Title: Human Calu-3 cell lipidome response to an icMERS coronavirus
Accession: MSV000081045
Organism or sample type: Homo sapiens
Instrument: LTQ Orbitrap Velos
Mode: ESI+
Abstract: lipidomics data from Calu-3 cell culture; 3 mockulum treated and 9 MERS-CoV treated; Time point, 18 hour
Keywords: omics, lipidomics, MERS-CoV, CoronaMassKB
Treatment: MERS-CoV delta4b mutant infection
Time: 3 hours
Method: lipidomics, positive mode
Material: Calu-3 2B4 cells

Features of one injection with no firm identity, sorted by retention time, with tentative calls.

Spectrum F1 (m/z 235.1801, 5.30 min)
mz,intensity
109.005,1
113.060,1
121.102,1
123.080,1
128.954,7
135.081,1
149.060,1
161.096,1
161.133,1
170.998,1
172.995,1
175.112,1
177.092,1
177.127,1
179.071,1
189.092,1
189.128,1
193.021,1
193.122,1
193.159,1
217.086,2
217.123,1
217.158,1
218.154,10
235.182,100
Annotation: Best ion formula, uncertain: C14H23N2O+.

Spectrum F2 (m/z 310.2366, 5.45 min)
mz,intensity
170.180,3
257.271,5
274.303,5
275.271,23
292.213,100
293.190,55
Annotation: Ion formula C18H32NO3+; adduct and structure open. A better scan would help confirm this. Some main peaks are unassigned, so the spectrum may be mixed.

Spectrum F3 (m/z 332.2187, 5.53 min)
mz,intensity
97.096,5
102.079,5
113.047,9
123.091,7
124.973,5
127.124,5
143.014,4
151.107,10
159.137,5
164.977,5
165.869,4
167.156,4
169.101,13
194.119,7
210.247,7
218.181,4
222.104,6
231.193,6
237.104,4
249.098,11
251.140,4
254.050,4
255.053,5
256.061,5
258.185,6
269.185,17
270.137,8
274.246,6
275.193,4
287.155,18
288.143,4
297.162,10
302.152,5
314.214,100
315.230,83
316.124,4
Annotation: Best ion formula, uncertain: C18H31NNaO3+. Another ion of the same compound would help confirm this. Some main peaks are unassigned, so the spectrum may be mixed.

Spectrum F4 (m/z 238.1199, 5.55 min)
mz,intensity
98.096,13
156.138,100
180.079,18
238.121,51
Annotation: Formula candidates: C9H21NO4P+ (88% of fragment height). Low-mass fragments fit 156.138 C9H18NO+, 98.096 C6H12N+.

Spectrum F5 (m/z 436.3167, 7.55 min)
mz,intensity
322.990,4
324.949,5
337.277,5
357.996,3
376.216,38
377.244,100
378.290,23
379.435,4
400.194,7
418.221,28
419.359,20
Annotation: Best ion formula, uncertain: C25H38N7+. Another ion of the same compound would help confirm this.

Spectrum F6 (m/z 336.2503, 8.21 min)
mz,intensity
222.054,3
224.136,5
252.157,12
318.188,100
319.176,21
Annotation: Best ion formula, uncertain: C18H35NNaO3+. Some main peaks are unassigned, so the spectrum may be mixed.

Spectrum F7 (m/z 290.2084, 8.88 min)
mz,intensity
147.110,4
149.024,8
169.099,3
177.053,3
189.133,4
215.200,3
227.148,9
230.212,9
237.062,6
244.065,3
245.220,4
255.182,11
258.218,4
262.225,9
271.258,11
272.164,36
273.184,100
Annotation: Ion formula C16H29NNaO2+; adduct and structure open. Another ion of the same compound would help confirm this.

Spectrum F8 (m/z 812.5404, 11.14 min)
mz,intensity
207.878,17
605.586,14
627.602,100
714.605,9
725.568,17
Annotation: Best ion formula, uncertain: C44H79NO10P+.

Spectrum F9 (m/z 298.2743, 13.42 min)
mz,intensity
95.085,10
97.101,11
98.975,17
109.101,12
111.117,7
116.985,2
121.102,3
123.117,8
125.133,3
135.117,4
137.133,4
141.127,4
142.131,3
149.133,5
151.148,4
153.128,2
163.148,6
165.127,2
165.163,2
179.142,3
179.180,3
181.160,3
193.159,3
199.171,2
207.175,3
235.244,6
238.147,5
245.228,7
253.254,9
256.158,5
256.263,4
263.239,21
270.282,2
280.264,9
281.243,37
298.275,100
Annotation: Best ion formula, uncertain: C18H36NO2+. Confidence 0.78.
Annotated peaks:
- m/z 298.275 C18H36NO2+ (precursor)
- m/z 280.264 C18H34NO+
- m/z 256.263 C16H34NO+
- m/z 253.254 C17H33O+
- m/z 181.160 C12H21O+
- m/z 179.180 C13H23+
- m/z 165.163 C12H21+
- m/z 163.148 C12H19+
- m/z 153.128 C10H17O+
- m/z 151.148 C11H19+
- m/z 149.133 C11H17+
- m/z 141.127 C9H17O+
- m/z 137.133 C10H17+
- m/z 135.117 C10H15+
- m/z 125.133 C9H17+
- m/z 123.117 C9H15+
- m/z 121.102 C9H13+
- m/z 111.117 C8H15+
- m/z 109.101 C8H13+
- m/z 97.101 C7H13+
- m/z 95.085 C7H11+

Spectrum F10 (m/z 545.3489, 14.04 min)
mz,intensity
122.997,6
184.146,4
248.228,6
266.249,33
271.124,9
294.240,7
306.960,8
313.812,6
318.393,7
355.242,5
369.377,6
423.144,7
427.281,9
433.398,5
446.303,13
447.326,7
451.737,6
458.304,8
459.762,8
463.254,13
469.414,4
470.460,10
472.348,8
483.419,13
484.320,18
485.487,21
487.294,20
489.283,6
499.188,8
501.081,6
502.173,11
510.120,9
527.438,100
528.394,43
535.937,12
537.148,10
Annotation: Best ion formula, uncertain: C31H50N2O4P+. Another ion of the same compound would help confirm this. Some main peaks are unassigned, so the spectrum may be mixed.

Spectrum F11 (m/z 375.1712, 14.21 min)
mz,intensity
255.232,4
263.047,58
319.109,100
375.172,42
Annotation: Formula candidates: C21H28O4P+ (79% of fragment height). Precursor loses C4H8 to 319.109.

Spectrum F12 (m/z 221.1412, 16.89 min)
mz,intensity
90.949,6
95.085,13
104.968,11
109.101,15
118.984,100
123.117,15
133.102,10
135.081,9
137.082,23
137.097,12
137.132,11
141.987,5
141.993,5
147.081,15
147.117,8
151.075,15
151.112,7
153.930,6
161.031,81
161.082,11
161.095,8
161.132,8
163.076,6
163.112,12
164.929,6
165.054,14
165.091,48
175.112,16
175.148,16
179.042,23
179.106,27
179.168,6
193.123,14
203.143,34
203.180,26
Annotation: Low-mass fragments fit 163.112 C11H15O+, 161.132 C12H17+, 151.112 C10H15O+, 147.117 C11H15+, 137.082 C6H9N4+.

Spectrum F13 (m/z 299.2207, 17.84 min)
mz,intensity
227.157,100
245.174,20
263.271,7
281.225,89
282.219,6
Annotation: Ion formula C17H31O4+; adduct and structure open. A better scan would help confirm this. Some main peaks are unassigned, so the spectrum may be mixed.

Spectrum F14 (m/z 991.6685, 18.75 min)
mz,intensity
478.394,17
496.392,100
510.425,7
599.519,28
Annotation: Ion formula C48H101N2O14P2+; adduct and structure open. A better scan would help confirm this. Confidence 0.93.
Annotated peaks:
- m/z 496.392 C29H55NO3P+

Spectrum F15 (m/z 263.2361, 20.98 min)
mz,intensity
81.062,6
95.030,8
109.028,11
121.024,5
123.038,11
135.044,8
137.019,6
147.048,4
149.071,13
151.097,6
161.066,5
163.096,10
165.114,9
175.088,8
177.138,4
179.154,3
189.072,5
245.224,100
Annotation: Ion formula C18H31O+; adduct and structure open. A better scan would help confirm this.

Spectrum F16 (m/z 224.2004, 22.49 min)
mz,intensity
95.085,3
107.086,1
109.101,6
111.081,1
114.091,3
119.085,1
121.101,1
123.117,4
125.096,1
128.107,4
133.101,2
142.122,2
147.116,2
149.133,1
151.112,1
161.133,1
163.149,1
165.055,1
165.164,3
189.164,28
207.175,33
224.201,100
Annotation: A weak lead: FA 14:2 amide, C14H25NO, [M+H]+. Confidence 0.75.
Annotated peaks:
- m/z 224.201 C14H26NO+ (precursor)
- m/z 207.175 C14H23O+
- m/z 189.164 C14H21+
- m/z 165.164 C12H21+
- m/z 147.116 C11H15+
- m/z 142.122 C8H16NO+
- m/z 128.107 C7H14NO+
- m/z 125.096 C8H13O+
- m/z 123.117 C9H15+
- m/z 114.091 C6H12NO+
- m/z 111.081 C7H11O+
- m/z 109.101 C8H13+
- m/z 95.085 C7H11+
